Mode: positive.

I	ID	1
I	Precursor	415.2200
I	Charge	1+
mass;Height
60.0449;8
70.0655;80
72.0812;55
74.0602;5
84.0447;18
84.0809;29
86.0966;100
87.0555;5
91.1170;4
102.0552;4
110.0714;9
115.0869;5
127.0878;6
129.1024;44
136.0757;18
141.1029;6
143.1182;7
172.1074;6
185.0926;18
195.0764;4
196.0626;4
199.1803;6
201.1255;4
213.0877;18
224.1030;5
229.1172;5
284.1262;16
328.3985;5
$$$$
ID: Tentative composition C18H31N4O7+. Estimated probability 0.77. RT 1.9 min.
Fragment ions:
60.0449: C2H6NO+
70.0655: C4H8N+
72.0812: C4H10N+
74.0602: C3H8NO+
84.0447: C4H6NO+
84.0809: C5H10N+
86.0966: C5H12N+
87.0555: C3H7N2O+
102.0552: C4H8NO2+
110.0714: C5H8N3+
115.0869: C5H11N2O+
129.1024: C6H13N2O+
136.0757: C8H10NO+
141.1029: C7H13N2O+
143.1182: C7H15N2O+
172.1074: C7H14N3O2+
185.0926: C8H13N2O3+
195.0764: C9H11N2O3+
199.1803: C11H23N2O+
213.0877: C9H13N2O4+
224.1030: C10H14N3O3+ (C8H17NO4 lost)

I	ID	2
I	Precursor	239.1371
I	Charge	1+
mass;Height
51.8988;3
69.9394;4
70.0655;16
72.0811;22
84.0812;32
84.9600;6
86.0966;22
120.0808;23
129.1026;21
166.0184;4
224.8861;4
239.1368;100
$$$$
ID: Ion C10H20N2NaO3+, likely [M+Na]+ of C10H20N2O3; structure open. This ion alone may not settle the call. Estimated probability 0.89. RT 2.1 min.
Fragment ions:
70.0655: C4H8N+ (C6H12NNaO3 lost)
72.0811: C4H10N+ (C6H10NNaO3 lost)
84.0812: C5H10N+ (C5H10NNaO3 lost)
86.0966: C5H12N+ (C5H8NNaO3 lost)
120.0808: C8H10N+ (C2H10NNaO3 lost)
129.1026: C6H13N2O+ (C4H7NaO2 lost)
239.1368: precursor

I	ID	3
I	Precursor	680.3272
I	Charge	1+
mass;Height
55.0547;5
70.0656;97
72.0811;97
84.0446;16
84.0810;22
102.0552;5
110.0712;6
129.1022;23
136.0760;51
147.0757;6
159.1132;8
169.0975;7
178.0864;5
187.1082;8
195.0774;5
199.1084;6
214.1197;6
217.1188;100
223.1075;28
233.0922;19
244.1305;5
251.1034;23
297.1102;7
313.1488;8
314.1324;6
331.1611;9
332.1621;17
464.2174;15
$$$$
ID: By mass alone: 169.0975 C8H13N2O2+, 159.1132 C7H15N2O2+, 136.0760 C8H10NO+, 129.1022 C6H13N2O+, 110.0712 C5H8N3+, 102.0552 C4H8NO2+, 84.0810 C5H10N+, 84.0446 C4H6NO+, 72.0811 C4H10N+, 70.0656 C4H8N+, 55.0547 C4H7+. Possible markers: 136.0760 (tyrosine immonium), 84.0810 (lysine or pipecolate immonium), 84.0446 (glutamate or glutamine fragment). RT 2.2 min.

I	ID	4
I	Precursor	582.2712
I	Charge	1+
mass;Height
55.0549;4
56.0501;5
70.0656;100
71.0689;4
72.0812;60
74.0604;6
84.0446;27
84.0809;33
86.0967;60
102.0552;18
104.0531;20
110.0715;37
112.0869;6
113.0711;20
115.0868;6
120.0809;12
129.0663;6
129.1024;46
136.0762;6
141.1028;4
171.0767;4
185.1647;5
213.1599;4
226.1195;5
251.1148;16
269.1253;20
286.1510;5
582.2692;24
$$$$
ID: Ion C25H40N7O7S+, likely [M+H]+ of C25H39N7O7S; structure open. Class: Polypeptides. A better scan would help confirm this. Estimated probability 0.91. RT 2.3 min.
Fragment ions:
55.0549: C4H7+
56.0501: C3H6N+
70.0656: C4H8N+
72.0812: C4H10N+
74.0604: C3H8NO+
84.0446: C4H6NO+
84.0809: C5H10N+
86.0967: C5H12N+
102.0552: C4H8NO2+
104.0531: C4H10NS+
110.0715: C5H8N3+
112.0869: C5H10N3+
113.0711: C5H9N2O+
115.0868: C5H11N2O+
120.0809: C8H10N+
129.0663: C5H9N2O2+
129.1024: C6H13N2O+
136.0762: C8H10NO+
185.1647: C10H21N2O+
226.1195: C10H16N3O3+
251.1148: C11H15N4O3+
269.1253: C11H17N4O4+
286.1510: C11H20N5O4+
582.2692: precursor
Chance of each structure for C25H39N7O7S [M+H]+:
CSCCC(NC(=O)C(CCCNC(=N)N)NC(=O)C(N)CCC(=O)O)C(=O)NC(Cc1ccccc1)C(=O)O (in silico) 0.20
other 0.80

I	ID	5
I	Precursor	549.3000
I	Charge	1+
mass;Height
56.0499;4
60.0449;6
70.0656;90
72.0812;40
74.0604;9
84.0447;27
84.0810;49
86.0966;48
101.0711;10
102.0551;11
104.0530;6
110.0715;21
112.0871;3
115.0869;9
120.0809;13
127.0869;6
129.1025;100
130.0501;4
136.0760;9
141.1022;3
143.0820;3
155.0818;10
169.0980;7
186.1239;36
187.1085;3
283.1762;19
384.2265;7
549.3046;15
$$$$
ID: By mass alone: 155.0818 C7H11N2O2+, 136.0760 C8H10NO+, 129.1025 C6H13N2O+, 127.0869 C6H11N2O+, 120.0809 C8H10N+, 115.0869 C5H11N2O+, 110.0715 C5H8N3+, 102.0551 C4H8NO2+, 101.0711 C4H9N2O+, 86.0966 C5H12N+, 84.0810 C5H10N+, 84.0447 C4H6NO+, 74.0604 C3H8NO+, 72.0812 C4H10N+, 70.0656 C4H8N+, 60.0449 C2H6NO+. Possible markers: 110.0715 (histidine immonium), 86.0966 (leucine or isoleucine immonium), 84.0810 (lysine or pipecolate immonium). RT 2.4 min.

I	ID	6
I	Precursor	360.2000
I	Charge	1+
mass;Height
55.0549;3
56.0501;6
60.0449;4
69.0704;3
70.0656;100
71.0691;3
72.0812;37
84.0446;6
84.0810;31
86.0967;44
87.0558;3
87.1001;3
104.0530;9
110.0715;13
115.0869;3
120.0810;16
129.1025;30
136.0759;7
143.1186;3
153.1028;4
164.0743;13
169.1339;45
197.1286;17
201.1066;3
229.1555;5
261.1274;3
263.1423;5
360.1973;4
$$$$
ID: By mass alone: 169.1339 C9H17N2O+, 136.0759 C8H10NO+, 129.1025 C6H13N2O+, 120.0810 C8H10N+, 110.0715 C5H8N3+, 86.0967 C5H12N+, 84.0810 C5H10N+, 84.0446 C4H6NO+, 72.0812 C4H10N+, 70.0656 C4H8N+, 56.0501 C3H6N+. Possible markers: 120.0810 (phenylalanine immonium), 86.0967 (leucine or isoleucine immonium), 84.0810 (lysine or pipecolate immonium). RT 2.5 min.

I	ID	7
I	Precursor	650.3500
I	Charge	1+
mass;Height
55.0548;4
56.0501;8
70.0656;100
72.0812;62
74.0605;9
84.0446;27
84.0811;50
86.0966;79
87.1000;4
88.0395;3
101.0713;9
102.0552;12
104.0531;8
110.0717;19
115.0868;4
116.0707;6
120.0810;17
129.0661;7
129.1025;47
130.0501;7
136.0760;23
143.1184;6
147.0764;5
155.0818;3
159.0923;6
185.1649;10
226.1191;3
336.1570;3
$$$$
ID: Tentative composition C30H48N7O9+. This ion alone may not settle the call. Estimated probability 0.83. RT 2.9 min.
Fragment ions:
56.0501: C3H6N+
70.0656: C4H8N+
72.0812: C4H10N+
74.0605: C3H8NO+
84.0446: C4H6NO+
84.0811: C5H10N+
86.0966: C5H12N+
101.0713: C4H9N2O+
102.0552: C4H8NO2+
110.0717: C5H8N3+
116.0707: C5H10NO2+
120.0810: C8H10N+
129.0661: C5H9N2O2+
129.1025: C6H13N2O+
130.0501: C5H8NO3+
136.0760: C8H10NO+
143.1184: C7H15N2O+
147.0764: C5H11N2O3+
159.0923: C10H11N2+
185.1649: C10H21N2O+

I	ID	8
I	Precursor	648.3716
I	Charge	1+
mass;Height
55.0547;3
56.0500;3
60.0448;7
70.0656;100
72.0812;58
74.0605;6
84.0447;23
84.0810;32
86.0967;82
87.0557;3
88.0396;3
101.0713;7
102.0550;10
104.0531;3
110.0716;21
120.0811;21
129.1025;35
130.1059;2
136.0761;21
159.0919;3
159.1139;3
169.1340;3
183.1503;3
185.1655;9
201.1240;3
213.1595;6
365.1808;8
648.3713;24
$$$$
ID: By mass alone: 136.0761 C8H10NO+, 129.1025 C6H13N2O+, 120.0811 C8H10N+, 110.0716 C5H8N3+, 102.0550 C4H8NO2+, 101.0713 C4H9N2O+, 86.0967 C5H12N+, 84.0810 C5H10N+, 84.0447 C4H6NO+, 74.0605 C3H8NO+, 72.0812 C4H10N+, 70.0656 C4H8N+, 60.0448 C2H6NO+. Possible markers: 136.0761 (tyrosine immonium), 120.0811 (phenylalanine immonium), 110.0716 (histidine immonium). RT 3.1 min.

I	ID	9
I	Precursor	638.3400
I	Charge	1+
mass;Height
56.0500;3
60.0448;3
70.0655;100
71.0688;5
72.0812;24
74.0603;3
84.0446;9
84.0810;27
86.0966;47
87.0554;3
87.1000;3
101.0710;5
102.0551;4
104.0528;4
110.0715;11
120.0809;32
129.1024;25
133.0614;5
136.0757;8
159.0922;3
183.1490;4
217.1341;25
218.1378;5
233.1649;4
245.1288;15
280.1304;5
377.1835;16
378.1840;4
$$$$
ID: By mass alone: 136.0757 C8H10NO+, 129.1024 C6H13N2O+, 120.0809 C8H10N+, 110.0715 C5H8N3+, 101.0710 C4H9N2O+, 86.0966 C5H12N+, 84.0810 C5H10N+, 84.0446 C4H6NO+, 72.0812 C4H10N+, 70.0655 C4H8N+. Possible markers: 120.0809 (phenylalanine immonium), 86.0966 (leucine or isoleucine immonium), 84.0810 (lysine or pipecolate immonium). Tentative formulas, best first: C30H48N5O10+ (score 0.11, explains 94%). RT 3.3 min.

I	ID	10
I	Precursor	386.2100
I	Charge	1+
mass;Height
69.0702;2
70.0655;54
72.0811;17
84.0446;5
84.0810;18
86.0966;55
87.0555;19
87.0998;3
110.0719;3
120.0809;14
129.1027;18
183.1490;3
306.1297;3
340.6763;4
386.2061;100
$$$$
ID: By mass alone: 129.1027 C6H13N2O+, 120.0809 C8H10N+, 87.0555 C3H7N2O+, 86.0966 C5H12N+, 84.0810 C5H10N+, 84.0446 C4H6NO+, 72.0811 C4H10N+, 70.0655 C4H8N+. Possible markers: 120.0809 (phenylalanine immonium), 86.0966 (leucine or isoleucine immonium), 84.0810 (lysine or pipecolate immonium). Tentative formulas, best first: C18H32N3O4S+ (score 0.12, explains 93%). RT 3.4 min.

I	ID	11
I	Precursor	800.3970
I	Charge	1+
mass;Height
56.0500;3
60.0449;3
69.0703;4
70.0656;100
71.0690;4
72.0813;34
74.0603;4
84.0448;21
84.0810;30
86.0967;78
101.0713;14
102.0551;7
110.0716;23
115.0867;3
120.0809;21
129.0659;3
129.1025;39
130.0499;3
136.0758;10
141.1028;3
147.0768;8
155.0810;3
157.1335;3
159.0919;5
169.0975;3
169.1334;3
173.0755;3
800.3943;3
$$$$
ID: By mass alone: 147.0768 C5H11N2O3+, 136.0758 C8H10NO+, 129.1025 C6H13N2O+, 120.0809 C8H10N+, 110.0716 C5H8N3+, 102.0551 C4H8NO2+, 101.0713 C4H9N2O+, 86.0967 C5H12N+, 84.0810 C5H10N+, 84.0448 C4H6NO+, 72.0813 C4H10N+, 70.0656 C4H8N+. Possible markers: 120.0809 (phenylalanine immonium), 110.0716 (histidine immonium), 86.0967 (leucine or isoleucine immonium). RT 3.5 min.

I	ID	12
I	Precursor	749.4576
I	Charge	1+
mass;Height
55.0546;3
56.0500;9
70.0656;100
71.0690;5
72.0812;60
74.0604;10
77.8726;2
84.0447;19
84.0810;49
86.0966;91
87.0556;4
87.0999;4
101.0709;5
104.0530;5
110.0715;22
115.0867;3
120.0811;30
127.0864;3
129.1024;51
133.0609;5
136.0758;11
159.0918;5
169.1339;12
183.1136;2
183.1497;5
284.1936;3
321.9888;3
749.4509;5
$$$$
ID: By mass alone: 169.1339 C9H17N2O+, 159.0918 C10H11N2+, 136.0758 C8H10NO+, 129.1024 C6H13N2O+, 120.0811 C8H10N+, 110.0715 C5H8N3+, 101.0709 C4H9N2O+, 86.0966 C5H12N+, 84.0810 C5H10N+, 84.0447 C4H6NO+, 74.0604 C3H8NO+, 72.0812 C4H10N+, 70.0656 C4H8N+, 56.0500 C3H6N+. Possible markers: 120.0811 (phenylalanine immonium), 110.0715 (histidine immonium), 86.0966 (leucine or isoleucine immonium). Tentative formulas, best first: C40H65N2O11+ (score 0.12, explains 87%). RT 3.7 min.

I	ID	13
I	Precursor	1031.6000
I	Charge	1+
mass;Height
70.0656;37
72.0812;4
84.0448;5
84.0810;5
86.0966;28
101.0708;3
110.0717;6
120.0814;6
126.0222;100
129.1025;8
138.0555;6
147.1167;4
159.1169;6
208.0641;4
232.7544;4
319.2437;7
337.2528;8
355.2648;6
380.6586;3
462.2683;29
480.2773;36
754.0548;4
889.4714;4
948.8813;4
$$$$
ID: By mass alone: 159.1169 C12H15+, 138.0555 C7H8NO2+, 129.1025 C6H13N2O+, 120.0814 C8H10N+, 110.0717 C5H8N3+, 86.0966 C5H12N+, 70.0656 C4H8N+. Possible markers: 86.0966 (leucine or isoleucine immonium), 70.0656 (proline immonium). RT 3.8 min.

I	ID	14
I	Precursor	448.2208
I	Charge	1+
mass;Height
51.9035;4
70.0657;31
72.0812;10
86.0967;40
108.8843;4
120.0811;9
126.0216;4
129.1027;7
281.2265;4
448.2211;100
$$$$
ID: By mass alone: 129.1027 C6H13N2O+, 120.0811 C8H10N+, 86.0967 C5H12N+, 72.0812 C4H10N+, 70.0657 C4H8N+. Possible markers: 120.0811 (phenylalanine immonium), 86.0967 (leucine or isoleucine immonium), 70.0657 (proline immonium). Tentative formulas, best first: C24H31N3NaO4+ (score 0.15, explains 87%). RT 3.9 min.

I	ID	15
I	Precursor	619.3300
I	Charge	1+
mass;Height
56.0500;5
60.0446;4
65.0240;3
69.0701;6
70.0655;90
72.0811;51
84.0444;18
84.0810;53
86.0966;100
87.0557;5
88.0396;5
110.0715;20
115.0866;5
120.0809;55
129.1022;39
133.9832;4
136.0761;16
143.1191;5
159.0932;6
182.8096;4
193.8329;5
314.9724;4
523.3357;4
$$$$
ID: By mass alone: 136.0761 C8H10NO+, 129.1022 C6H13N2O+, 120.0809 C8H10N+, 115.0866 C5H11N2O+, 110.0715 C5H8N3+, 87.0557 C3H7N2O+, 86.0966 C5H12N+, 84.0810 C5H10N+, 84.0444 C4H6NO+, 72.0811 C4H10N+, 70.0655 C4H8N+, 69.0701 C5H9+. Possible markers: 136.0761 (tyrosine immonium), 120.0809 (phenylalanine immonium), 110.0715 (histidine immonium). Tentative formulas, best first: C26H47N6O11+ (score 0.15, explains 90%). RT 4.1 min.

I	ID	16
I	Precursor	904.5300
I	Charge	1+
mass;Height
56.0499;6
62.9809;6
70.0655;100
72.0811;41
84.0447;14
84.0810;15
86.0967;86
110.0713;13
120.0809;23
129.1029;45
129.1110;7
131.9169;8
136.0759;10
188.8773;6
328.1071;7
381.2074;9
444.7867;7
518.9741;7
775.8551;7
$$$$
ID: By mass alone: 136.0759 C8H10NO+, 129.1029 C6H13N2O+, 120.0809 C8H10N+, 110.0713 C5H8N3+, 86.0967 C5H12N+, 84.0810 C5H10N+, 84.0447 C4H6NO+, 72.0811 C4H10N+, 70.0655 C4H8N+, 56.0499 C3H6N+. Possible markers: 120.0809 (phenylalanine immonium), 86.0967 (leucine or isoleucine immonium), 70.0655 (proline immonium). RT 4.1 min.

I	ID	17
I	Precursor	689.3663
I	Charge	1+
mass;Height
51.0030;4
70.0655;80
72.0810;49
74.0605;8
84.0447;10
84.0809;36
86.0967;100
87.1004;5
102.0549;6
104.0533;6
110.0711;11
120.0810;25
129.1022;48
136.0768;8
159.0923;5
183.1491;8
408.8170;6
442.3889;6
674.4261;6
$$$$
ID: By mass alone: 159.0923 C10H11N2+, 129.1022 C6H13N2O+, 120.0810 C8H10N+, 110.0711 C5H8N3+, 102.0549 C4H8NO2+, 86.0967 C5H12N+, 84.0809 C5H10N+, 84.0447 C4H6NO+, 74.0605 C3H8NO+, 72.0810 C4H10N+, 70.0655 C4H8N+. Possible markers: 120.0810 (phenylalanine immonium), 86.0967 (leucine or isoleucine immonium), 84.0809 (lysine or pipecolate immonium). RT 4.2 min.

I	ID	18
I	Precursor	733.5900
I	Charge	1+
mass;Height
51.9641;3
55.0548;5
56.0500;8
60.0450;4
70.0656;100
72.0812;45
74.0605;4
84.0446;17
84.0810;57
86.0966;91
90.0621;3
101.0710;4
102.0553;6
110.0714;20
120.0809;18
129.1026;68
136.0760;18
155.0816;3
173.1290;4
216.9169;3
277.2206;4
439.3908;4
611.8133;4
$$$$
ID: By mass alone: 136.0760 C8H10NO+, 129.1026 C6H13N2O+, 120.0809 C8H10N+, 110.0714 C5H8N3+, 102.0553 C4H8NO2+, 86.0966 C5H12N+, 84.0810 C5H10N+, 84.0446 C4H6NO+, 72.0812 C4H10N+, 70.0656 C4H8N+, 56.0500 C3H6N+, 55.0548 C4H7+. Possible markers: 136.0760 (tyrosine immonium), 120.0809 (phenylalanine immonium), 110.0714 (histidine immonium). RT 4.2 min.

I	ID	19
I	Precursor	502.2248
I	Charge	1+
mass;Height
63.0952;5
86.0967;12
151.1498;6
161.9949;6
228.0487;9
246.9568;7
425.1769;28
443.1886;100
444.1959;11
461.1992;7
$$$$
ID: By mass alone: 86.0967 C5H12N+. Tentative formulas, best first: C18H36N3O13+ (score 0.33, explains 88%). RT 4.6 min.

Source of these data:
Species: Mus musculus
Acquired on: Q Exactive
Study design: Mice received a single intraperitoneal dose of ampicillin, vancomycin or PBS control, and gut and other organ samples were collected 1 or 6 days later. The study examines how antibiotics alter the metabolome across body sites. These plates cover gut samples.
Material: stomach
Method: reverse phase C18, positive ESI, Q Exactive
Extract: methanol-water (1:1)
Data set: ABX 3D Mouse Plates 1-16
MassIVE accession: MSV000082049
